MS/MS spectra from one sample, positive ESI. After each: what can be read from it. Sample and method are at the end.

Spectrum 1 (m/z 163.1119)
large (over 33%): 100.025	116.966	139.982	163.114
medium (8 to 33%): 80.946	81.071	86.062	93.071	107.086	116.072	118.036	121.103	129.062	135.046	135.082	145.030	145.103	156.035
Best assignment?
Composition C11H15O+; not identified further. Another ion of the same compound would help confirm this. Much of the strong signal is not assigned to this ion. RT 4.1 min.

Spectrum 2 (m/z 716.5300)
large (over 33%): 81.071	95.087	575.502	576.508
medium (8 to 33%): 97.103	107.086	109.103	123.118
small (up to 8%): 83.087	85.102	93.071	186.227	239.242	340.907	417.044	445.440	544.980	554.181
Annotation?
By mass alone: 107.086 C8H11+, 85.102 C6H13+. No formula scored well. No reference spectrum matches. RT 4.0 min.

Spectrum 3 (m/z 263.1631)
large (over 33%): 158.081	263.164 [C16H23O3+ (precursor)]
medium (8 to 33%): 133.065 [C9H9O+]	147.081 [C10H11O+]	161.096 [C11H13O+]	207.101 [C12H15O3+ (C4H8 lost)]	245.153 [C16H21O2+ (H2O lost)]
small (up to 8%): 87.045	105.071	119.086 [C9H11+]	133.101 [C10H13+]	135.081 [C9H11O+]	159.117 [C12H15+]	163.078	172.097	189.094	203.143 [C14H19O+ (C2H4O2 lost)]	225.047
Identity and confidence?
Ion formula probably C16H23O3+. RT 4.1 min.

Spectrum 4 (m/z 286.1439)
large (over 33%): 201.055 [C12H9O3+ (C5H11N lost)]	286.143 [C17H20NO3+ (precursor)]
medium (8 to 33%): 135.044 [C8H7O2+]	202.058
small (up to 8%): 81.071	95.087	112.077	123.118	143.051	171.047	173.062	225.188
Annotation?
Composition C17H20NO3+; not identified further. Likely class: Benzodioxoles. This scan alone may not settle the call. RT 4.8 min.

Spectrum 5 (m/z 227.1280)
large (over 33%): 90.977	107.086 [C8H11+]	111.081 [C7H11O+]	153.091 [C9H13O2+ (C3H6O2 lost)]	169.086 [C9H13O3+ (C3H6O lost)]	195.101 [C11H15O3+ (CH4O lost)]
medium (8 to 33%): 81.071	83.086 [C6H11+]	91.056	93.071	95.051	95.087	109.065 [C7H9O+]	109.103	125.098	155.072	170.083	185.120
Which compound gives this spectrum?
Ion formula probably C12H19O4+. This spectrum alone may not be enough to confirm it. RT 3.8 min.

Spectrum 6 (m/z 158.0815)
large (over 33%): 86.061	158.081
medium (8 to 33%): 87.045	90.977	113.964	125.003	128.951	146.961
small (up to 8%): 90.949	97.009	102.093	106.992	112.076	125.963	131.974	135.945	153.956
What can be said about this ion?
Composition C7H12NO3+; not identified further. Another ion of the same compound would help confirm this. RT 4.5 min.

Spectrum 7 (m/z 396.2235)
large (over 33%): 85.029 [C4H5O2+]	97.030	105.019 [C3H5O4+]	109.029 [C6H5O2+]	127.039 [C6H7O3+]	145.052
medium (8 to 33%): 81.035	87.009	99.046	207.068	231.050	323.061
small (up to 8%): 81.071 [C6H9+]	95.087 [C7H11+]	123.118	159.030	202.111	305.921
Which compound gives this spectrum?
Ion formula probably C17H34NO9+. Another ion of the same compound would help confirm this. RT 3.7 min.

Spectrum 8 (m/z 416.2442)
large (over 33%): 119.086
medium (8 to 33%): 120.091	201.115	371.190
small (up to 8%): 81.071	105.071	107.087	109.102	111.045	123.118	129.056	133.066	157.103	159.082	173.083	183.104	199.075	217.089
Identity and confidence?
By mass alone: 119.086 C9H11+, 105.071 C8H9+. No formula scored well. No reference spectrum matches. RT 4.7 min.

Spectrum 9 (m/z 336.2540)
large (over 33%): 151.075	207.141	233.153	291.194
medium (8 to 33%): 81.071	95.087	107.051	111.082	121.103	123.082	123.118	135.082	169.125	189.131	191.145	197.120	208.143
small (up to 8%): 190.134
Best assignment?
By mass alone: 135.082 C9H11O+. No formula scored well. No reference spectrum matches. RT 4.2 min.

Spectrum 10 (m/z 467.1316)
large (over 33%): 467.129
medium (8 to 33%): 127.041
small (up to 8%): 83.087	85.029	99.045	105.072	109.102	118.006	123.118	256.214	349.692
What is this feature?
By mass alone: 109.102 C8H13+, 85.029 C4H5O2+. No formula scored well. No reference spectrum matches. RT 3.9 min.

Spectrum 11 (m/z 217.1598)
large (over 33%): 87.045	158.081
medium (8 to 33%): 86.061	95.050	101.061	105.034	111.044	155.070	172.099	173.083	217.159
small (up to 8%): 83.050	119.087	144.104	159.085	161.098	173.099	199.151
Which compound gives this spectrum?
Ion formula probably C15H21O+. This spectrum alone may not be enough to confirm it. Much of the strong signal is not assigned to this ion. RT 4.0 min.

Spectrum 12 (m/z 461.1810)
large (over 33%): 133.065 [C9H9O+]
medium (8 to 33%): 111.046	134.068	147.044 [C9H7O2+]	163.039 [C9H7O3+]
small (up to 8%): 129.056 [C6H9O3+]
Annotation?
Ion formula probably C24H29O9+. This scan alone may not settle the call. RT 3.8 min.

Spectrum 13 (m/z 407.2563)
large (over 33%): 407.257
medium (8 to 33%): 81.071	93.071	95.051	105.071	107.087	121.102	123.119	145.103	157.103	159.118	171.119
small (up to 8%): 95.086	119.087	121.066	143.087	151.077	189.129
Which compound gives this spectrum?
Ion formula probably C27H35O3+. This scan alone may not settle the call. RT 4.4 min.

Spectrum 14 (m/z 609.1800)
large (over 33%): 85.030	299.055 [C16H11O6+]	309.279	315.050 [C16H11O7+]	339.086 [C19H15O6+]	367.081 [C20H15O7+]	395.076	413.087 [C21H17O9+]	431.098 [C21H19O10+]
medium (8 to 33%): 81.071 [C6H9+]	89.061	95.086 [C7H11+]	123.119	149.135	303.050 [C15H11O7+]	329.071 [C10H17O12+]	396.078	427.110 [C15H23O14+]
Identity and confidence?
Composition C28H33O15+; not identified further. Likely class: Flavonoids. RT 3.8 min.

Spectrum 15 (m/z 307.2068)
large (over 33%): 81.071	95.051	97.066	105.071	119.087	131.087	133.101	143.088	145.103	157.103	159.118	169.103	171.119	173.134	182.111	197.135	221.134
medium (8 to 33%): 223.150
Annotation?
By mass alone: 133.101 C10H13+. No formula scored well. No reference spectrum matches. RT 4.6 min.

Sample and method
Sample origin: Zea mays
Acquired on: Q-Exactive
Study design: Untargeted LC-MS/MS metabolomics of maize plants, with healthy and infected groups and a set of tissue-type samples. The design appears to compare healthy with infected plants.
Run details: method: Q-Exactive LC-MS/MS; health: infected
Study: 3D-Maize I
